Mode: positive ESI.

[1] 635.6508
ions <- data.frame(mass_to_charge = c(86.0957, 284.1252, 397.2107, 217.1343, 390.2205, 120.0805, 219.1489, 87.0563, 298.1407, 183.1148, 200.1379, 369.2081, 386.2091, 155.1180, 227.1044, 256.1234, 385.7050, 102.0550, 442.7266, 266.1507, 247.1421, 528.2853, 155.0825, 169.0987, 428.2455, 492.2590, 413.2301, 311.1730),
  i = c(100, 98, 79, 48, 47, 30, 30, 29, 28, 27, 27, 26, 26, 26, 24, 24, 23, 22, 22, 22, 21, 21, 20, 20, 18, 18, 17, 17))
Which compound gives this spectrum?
By mass alone: 120.0805 C8H10N+, 102.0550 C4H8NO2+, 86.0957 C5H12N+. Often a marker: 120.0805 (phenylalanine immonium), 86.0957 (leucine or isoleucine immonium); isomers are possible. RT 2.8 min.

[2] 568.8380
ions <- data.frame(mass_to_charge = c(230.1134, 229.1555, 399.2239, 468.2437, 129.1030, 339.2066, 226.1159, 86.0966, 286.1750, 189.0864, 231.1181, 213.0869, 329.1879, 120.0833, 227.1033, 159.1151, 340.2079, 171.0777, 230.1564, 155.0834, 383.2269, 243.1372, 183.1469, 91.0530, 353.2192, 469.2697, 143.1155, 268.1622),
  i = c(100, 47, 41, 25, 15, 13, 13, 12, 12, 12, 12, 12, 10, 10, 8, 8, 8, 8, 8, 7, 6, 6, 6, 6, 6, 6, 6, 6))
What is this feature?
By mass alone: 129.1030 C6H13N2O+, 86.0966 C5H12N+. RT 2.6 min.

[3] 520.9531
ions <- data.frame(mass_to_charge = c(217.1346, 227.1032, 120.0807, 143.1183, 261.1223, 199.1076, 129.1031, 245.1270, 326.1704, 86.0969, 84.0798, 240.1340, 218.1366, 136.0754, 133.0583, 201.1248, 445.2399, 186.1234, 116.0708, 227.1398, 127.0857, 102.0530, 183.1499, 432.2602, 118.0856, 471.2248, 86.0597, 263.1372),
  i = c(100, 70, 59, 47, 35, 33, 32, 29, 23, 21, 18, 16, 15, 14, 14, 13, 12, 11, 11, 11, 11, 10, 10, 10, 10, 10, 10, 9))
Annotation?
By mass alone: 143.1183 C7H15N2O+, 129.1031 C6H13N2O+, 120.0807 C8H10N+, 116.0708 C5H10NO2+, 86.0969 C5H12N+. Often a marker: 120.0807 (phenylalanine immonium), 86.0969 (leucine or isoleucine immonium); isomers are possible. RT 2.6 min.

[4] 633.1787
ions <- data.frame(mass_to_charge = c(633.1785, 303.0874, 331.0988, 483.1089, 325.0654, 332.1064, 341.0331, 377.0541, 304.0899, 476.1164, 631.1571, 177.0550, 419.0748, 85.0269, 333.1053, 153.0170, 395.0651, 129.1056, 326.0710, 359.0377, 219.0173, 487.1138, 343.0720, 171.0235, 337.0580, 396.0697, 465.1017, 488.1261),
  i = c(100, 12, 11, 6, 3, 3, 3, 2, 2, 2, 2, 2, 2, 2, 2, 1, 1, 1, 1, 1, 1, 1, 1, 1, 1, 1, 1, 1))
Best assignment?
[M+Na]+ of C28H34O15; probably Hesperidin, COc1ccc(C2CC(=O)c3c(O)cc(OC4OC(COC5OC(C)C(O)C(O)C5O)C(O)C(O)C4O)cc3O2)cc1O or a near isomer. Likely class: Flavonoids. RT 2.9 min.
Candidates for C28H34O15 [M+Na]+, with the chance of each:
- Hesperidin, COc1ccc(C2CC(=O)c3c(O)cc(OC4OC(COC5OC(C)C(O)C(O)C5O)C(O)C(O)C4O)cc3O2)cc1O: 29%
- Neohesperidin, COc1ccc(C2CC(=O)c3c(O)cc(OC4OC(CO)C(O)C(O)C4OC4OC(C)C(O)C(O)C4O)cc3O2)cc1O: 10%
- COc1cc(C2CC(=O)c3c(O)cc(OC4OC(CO)C(O)C(O)C4OC4OC(C)C(O)C(O)C4O)cc3O2)ccc1O: 4%
- something else: 57%

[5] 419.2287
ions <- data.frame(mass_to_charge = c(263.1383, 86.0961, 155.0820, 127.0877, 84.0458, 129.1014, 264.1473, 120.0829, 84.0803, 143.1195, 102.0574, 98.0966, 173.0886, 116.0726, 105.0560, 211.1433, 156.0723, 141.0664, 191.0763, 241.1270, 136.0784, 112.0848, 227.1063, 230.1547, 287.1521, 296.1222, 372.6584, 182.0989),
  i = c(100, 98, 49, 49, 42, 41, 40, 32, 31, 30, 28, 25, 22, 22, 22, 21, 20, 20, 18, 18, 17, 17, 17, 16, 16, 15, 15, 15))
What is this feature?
Peaks explained: 263.1383 C14H19N2O3+, 155.0820 C7H11N2O2+, 129.1014 C6H13N2O+, 86.0961 C5H12N+. Ion formula probably C21H31N4O5+. RT 2.6 min.
Candidates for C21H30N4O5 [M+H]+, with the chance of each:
- CCC(C)C(NC(N)=O)C(=O)NC(Cc1ccccc1)C(=O)N1CCCC1C(=O)O (in silico): 12%
- something else: 88%

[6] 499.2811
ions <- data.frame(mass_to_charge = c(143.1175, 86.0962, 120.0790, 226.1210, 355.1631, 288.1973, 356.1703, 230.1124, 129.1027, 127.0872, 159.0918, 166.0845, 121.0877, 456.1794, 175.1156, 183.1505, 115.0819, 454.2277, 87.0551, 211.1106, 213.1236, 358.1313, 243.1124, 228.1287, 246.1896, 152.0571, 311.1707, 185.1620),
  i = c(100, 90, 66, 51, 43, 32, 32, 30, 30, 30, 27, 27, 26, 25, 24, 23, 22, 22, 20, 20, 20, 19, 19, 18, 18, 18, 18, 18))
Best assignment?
By mass alone: 159.0918 C10H11N2+, 129.1027 C6H13N2O+, 127.0872 C6H11N2O+, 87.0551 C3H7N2O+, 86.0962 C5H12N+. Often a marker: 159.0918 (tryptophan immonium), 86.0962 (leucine or isoleucine immonium); isomers are possible. RT 2.7 min.

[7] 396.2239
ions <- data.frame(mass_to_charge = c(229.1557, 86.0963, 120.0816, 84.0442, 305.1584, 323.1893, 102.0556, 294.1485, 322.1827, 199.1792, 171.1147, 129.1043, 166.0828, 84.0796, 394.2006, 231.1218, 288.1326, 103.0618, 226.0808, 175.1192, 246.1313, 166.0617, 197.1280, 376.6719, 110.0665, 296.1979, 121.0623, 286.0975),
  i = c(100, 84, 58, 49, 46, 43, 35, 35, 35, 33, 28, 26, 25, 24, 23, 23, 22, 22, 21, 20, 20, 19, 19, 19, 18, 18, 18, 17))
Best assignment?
By mass alone: 120.0816 C8H10N+, 102.0556 C4H8NO2+, 86.0963 C5H12N+, 84.0442 C4H6NO+. Often a marker: 120.0816 (phenylalanine immonium), 86.0963 (leucine or isoleucine immonium), 84.0442 (glutamate or glutamine fragment); isomers are possible. RT 2.6 min.

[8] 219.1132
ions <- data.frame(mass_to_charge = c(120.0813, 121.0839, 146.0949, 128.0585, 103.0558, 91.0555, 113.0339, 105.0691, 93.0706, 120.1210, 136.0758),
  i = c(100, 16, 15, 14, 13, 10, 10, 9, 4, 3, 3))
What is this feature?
C12H15N2O2+; most likely C12H14N2O2 as [M+H]+. No structure assigned. Likely class: Carboxylic acids and derivatives. This scan alone may not settle the call. RT 2.5 min.
Candidates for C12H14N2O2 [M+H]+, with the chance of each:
- Cyclo(L-Phe-Ala), CC1NC(=O)C(Cc2ccccc2)NC1=O: 47%
- something else: 53%

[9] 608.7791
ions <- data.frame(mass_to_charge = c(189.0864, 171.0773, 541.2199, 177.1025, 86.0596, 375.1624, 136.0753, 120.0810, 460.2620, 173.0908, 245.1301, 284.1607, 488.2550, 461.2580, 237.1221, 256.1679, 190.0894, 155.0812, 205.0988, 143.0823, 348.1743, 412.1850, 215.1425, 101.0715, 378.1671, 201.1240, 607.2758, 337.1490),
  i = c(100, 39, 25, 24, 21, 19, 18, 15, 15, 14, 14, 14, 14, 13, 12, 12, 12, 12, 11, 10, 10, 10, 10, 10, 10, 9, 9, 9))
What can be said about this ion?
By mass alone: 120.0810 C8H10N+, 101.0715 C4H9N2O+, 86.0596 C4H8NO+. Often a marker: 120.0810 (phenylalanine immonium); isomers are possible. RT 2.5 min.

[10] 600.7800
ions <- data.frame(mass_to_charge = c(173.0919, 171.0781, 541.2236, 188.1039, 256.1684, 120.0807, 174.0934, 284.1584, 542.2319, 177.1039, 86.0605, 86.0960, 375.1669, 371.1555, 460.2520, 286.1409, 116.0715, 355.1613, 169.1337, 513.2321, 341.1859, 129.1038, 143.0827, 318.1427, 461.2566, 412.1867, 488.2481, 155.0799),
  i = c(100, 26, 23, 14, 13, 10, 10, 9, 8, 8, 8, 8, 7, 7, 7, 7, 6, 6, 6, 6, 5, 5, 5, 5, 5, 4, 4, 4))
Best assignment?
By mass alone: 173.0919 C7H13N2O3+, 120.0807 C8H10N+, 116.0715 C5H10NO2+, 86.0960 C5H12N+, 86.0605 C4H8NO+. RT 2.5 min.

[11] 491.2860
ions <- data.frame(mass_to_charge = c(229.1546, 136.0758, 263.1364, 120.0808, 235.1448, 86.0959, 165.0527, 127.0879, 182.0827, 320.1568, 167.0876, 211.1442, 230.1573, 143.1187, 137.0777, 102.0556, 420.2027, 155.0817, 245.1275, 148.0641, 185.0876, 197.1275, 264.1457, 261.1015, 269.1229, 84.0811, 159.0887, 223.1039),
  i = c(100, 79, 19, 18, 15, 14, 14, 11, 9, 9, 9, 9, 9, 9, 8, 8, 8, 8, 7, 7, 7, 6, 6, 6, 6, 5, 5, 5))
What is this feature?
Assigned ions: 229.1546 C11H21N2O3+, 136.0758 C8H10NO+. Ion formula probably C25H39N4O6+. RT 2.6 min.
Candidates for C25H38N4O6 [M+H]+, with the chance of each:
- tyrosyl-l-valyl-l-prolyl-l-leucine, CC(C)CC(NC(=O)C1CCCN1C(=O)C(NC(=O)C(N)Cc1ccc(O)cc1)C(C)C)C(=O)O: 34%
- something else: 66%

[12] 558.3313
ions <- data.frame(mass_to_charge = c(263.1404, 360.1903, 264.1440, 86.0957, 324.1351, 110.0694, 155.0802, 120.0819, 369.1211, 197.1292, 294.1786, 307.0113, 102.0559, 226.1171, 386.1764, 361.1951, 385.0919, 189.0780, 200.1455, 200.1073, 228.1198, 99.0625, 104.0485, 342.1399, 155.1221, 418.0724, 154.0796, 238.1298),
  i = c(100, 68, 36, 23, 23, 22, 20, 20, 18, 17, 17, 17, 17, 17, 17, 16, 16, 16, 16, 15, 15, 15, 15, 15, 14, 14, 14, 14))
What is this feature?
C29H44N5O6+; most likely C29H43N5O6 as [M+H]+. No structure assigned. This scan alone may not settle the call. RT 2.8 min.
Candidates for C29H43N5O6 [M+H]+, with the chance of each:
- CC(C)C(N)C(=O)NC(C(=O)N1CCCC1C(=O)N1CCCC1C(=O)NC(Cc1ccccc1)C(=O)O)C(C)C: 36%
- something else: 64%

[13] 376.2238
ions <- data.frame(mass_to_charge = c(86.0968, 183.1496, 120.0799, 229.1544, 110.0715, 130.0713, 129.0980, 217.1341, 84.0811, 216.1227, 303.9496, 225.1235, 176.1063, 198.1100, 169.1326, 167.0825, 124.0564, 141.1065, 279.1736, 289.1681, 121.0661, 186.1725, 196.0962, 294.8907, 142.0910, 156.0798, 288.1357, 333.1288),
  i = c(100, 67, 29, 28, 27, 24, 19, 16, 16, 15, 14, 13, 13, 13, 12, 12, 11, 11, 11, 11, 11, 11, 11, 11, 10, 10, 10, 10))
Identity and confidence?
C20H30N3O4+; most likely C20H29N3O4 as [M+H]+. No structure assigned. This scan alone may not settle the call. RT 2.7 min.
Candidates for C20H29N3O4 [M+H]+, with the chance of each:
- Ile-Phe-Pro, CCC(C)C(N)C(=O)NC(Cc1ccccc1)C(=O)N1CCCC1C(=O)O: 11%
- Leu-Phe-Pro, CC(C)CC(N)C(=O)NC(Cc1ccccc1)C(=O)N1CCCC1C(=O)O: 11%
- Pro-Leu-Phe, CC(C)CC(NC(=O)C1CCCN1)C(=O)NC(Cc1ccccc1)C(=O)O: 6%
- Phe-Leu-Pro, CC(C)CC(NC(=O)C(N)Cc1ccccc1)C(=O)N1CCCC1C(=O)O: 5%
- CC(C)C(NC(=O)C1CCN(C(=O)C(N)Cc2ccccc2)CC1)C(=O)O: 5%
- something else: 62%

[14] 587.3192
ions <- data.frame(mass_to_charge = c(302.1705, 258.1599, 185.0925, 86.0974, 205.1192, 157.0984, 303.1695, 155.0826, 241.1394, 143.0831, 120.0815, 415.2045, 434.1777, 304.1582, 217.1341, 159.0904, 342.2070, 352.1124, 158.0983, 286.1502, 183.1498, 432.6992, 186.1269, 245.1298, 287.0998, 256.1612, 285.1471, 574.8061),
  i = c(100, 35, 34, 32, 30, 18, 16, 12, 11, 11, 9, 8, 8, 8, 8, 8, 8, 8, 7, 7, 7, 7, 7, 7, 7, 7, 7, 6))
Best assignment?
C29H43N6O7+; most likely C29H42N6O7 as [M+H]+. No structure assigned. Likely class: Polypeptides. This scan alone may not settle the call. RT 2.7 min.

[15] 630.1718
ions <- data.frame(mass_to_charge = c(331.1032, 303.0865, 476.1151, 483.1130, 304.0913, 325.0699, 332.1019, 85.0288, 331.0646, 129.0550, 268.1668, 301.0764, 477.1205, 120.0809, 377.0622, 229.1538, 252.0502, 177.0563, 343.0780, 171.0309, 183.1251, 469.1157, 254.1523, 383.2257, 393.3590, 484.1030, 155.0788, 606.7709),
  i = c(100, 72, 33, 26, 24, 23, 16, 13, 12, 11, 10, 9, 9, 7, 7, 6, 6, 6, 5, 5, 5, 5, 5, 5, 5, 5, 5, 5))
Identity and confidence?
By mass alone: 129.0550 C6H9O3+, 120.0809 C8H10N+, 85.0288 C4H5O2+. RT 2.9 min.

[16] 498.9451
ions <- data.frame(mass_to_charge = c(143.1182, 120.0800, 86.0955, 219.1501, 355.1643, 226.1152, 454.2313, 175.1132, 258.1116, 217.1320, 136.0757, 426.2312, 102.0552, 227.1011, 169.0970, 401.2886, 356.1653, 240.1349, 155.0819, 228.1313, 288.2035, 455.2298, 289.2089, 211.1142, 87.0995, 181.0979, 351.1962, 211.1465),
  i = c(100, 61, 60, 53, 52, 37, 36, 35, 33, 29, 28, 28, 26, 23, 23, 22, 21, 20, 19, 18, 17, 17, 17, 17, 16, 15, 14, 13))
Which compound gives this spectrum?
By mass alone: 143.1182 C7H15N2O+, 120.0800 C8H10N+, 102.0552 C4H8NO2+, 86.0955 C5H12N+. Often a marker: 120.0800 (phenylalanine immonium), 86.0955 (leucine or isoleucine immonium); isomers are possible. RT 2.7 min.

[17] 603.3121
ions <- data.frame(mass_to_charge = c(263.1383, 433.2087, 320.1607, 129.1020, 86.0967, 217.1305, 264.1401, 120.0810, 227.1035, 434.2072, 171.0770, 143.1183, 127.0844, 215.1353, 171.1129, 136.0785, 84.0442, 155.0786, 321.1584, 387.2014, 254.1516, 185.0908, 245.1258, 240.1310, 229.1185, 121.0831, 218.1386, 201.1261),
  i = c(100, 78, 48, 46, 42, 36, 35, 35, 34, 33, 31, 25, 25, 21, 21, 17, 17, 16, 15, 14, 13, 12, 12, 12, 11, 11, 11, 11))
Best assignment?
Ion formula probably C29H43N6O8+. This scan alone may not settle the call. RT 2.6 min.

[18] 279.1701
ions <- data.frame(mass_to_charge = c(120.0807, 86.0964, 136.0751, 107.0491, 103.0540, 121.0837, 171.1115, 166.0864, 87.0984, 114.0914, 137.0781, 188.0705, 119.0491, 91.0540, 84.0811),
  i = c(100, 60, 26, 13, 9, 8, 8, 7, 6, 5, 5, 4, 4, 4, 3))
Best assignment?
Main product ions: 166.0864 C9H12NO2+, 136.0751 C8H10NO+, 120.0807 C8H10N+, 107.0491 C7H7O+, 103.0540 C8H7+, 86.0964 C5H12N+. [M+H]+ of C15H22N2O3; probably H-Ile-Phe, CCC(C)C(N)C(=O)NC(Cc1ccccc1)C(=O)O or a near isomer. Likely class: Carboxylic acids and derivatives. RT 2.6 min.
Candidates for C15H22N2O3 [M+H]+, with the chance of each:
- H-Leu-Phe-OH, CC(C)CC(N)C(=O)NC(Cc1ccccc1)C(=O)O: 30%
- H-Ile-Phe, CCC(C)C(N)C(=O)NC(Cc1ccccc1)C(=O)O: 12%
- something else: 58%

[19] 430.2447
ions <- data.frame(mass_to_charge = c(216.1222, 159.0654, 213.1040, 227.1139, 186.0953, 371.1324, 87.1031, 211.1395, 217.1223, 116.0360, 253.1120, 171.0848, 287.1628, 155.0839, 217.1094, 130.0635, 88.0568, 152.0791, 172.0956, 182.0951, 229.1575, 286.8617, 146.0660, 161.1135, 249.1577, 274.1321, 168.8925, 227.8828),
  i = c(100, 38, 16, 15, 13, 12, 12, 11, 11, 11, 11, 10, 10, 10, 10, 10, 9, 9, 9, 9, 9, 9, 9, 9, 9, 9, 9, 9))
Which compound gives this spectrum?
Ion formula probably C21H36NO8+. This scan alone may not settle the call. RT 2.8 min.

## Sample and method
Source: Sutterella wadsworthensis
Mass spectrometer: maXis
Sample metadata: method: polar C18 reverse phase, positive ESI, maXis Q-ToF; extract: methanol; time: 72 h anaerobic incubation; medium: fecal culture medium with bile salts; strain: Sutterella wadsworthensis HGA0223; material: bacterial culture
Project: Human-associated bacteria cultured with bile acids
